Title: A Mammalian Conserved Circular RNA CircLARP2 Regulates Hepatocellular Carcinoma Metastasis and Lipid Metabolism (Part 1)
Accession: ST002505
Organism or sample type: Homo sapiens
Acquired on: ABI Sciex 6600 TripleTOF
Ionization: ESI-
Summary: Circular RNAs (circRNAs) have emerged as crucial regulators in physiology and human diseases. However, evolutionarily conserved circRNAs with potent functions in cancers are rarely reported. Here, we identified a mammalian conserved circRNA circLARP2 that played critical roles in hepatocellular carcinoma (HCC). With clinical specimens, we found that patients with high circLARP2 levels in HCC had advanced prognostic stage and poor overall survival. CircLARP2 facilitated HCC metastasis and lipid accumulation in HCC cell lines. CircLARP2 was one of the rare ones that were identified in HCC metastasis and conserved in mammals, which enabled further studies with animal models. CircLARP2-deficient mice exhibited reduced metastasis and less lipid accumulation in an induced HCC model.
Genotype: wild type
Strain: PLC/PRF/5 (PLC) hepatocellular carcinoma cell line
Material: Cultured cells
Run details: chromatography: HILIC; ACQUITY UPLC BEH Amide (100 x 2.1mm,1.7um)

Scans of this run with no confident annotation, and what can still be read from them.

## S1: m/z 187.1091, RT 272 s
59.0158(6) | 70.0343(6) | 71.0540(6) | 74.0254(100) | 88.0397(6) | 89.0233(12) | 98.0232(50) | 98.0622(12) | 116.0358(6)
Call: Likely formula C8H16N2O3 ([M-H]-, ion C8H15N2O3-). Confidence 0.80.
Peak assignments: m/z 74.0254 C2H4NO2-; m/z 88.0397 C3H6NO2- (C5H9NO lost); m/z 89.0233 C3H5O3- (C5H10N2 lost); m/z 98.0232 C4H4NO2- (C4H11NO lost); m/z 98.0622 C5H8NO- (C3H7NO2 lost); m/z 116.0358 C4H6NO3- (C4H9N lost)

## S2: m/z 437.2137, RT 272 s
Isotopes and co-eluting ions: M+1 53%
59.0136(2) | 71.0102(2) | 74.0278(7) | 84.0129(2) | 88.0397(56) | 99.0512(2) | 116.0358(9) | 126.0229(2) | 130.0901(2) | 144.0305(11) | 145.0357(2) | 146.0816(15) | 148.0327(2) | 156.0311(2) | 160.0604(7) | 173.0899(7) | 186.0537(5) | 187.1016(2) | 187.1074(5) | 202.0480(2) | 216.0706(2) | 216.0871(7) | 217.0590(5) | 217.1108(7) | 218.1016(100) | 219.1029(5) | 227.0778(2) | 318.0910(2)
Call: Possibly a dimer of the ion at 218.1016. Small ions: 146.0816 C6H12NO3-, 88.0397 C3H6NO2-. No confident formula. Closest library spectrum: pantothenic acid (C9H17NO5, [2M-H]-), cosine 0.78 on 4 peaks; too weak to name it.

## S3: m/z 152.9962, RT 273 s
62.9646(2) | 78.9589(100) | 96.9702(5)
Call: The ion is C3H6O5P-. A better scan would help confirm this. Confidence 0.97.
Peak assignments: m/z 78.9589 O3P- (C3H6O2 lost); m/z 96.9702 H2O4P- (C3H4O lost)

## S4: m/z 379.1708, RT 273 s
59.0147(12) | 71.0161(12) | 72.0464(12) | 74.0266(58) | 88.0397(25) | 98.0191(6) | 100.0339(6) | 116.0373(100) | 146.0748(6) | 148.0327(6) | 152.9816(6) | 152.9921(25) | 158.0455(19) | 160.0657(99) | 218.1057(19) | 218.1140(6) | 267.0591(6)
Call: Small ions: 88.0397 C3H6NO2-, 72.0464 C3H6NO-, 59.0147 C2H3O2-. No confident formula. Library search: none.

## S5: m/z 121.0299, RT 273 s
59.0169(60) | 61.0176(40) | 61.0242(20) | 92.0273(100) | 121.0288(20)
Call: [M-H]- of C7H6O2; a weak lead is 4-hydroxybenzaldehyde, O=Cc1ccc(O)cc1 or something close to it.

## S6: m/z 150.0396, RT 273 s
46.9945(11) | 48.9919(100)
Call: Tentative composition C4H8NO5-. A better scan would help confirm this. Confidence 0.69.
Ranked candidates for C4H9NO5 [M-H]-: 0.30 2-amino-4-(trioxidanyl)butanoic acid, NC(CCOOO)C(=O)O; 0.70 not listed
Peak assignments: m/z 48.9919 HO3-

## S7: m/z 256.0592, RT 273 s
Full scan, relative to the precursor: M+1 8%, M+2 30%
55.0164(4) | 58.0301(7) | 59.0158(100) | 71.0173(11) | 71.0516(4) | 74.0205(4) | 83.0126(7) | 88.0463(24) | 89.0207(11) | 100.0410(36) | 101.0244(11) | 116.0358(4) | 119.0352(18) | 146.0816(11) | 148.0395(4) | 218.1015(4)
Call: The ion is C8H15ClNO6-. Some main peaks are unassigned, so the spectrum may be mixed.

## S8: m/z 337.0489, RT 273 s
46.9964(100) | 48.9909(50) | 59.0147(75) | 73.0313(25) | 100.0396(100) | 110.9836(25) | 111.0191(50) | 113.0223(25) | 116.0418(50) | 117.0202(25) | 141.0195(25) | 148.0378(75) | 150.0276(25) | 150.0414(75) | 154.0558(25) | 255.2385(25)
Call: Small ions: 111.0191 C4H3N2O2-, 59.0147 C2H3O2-. Tentative formulas, best first: C14H13N2O6S- (score 0.24, explains 75%). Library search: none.
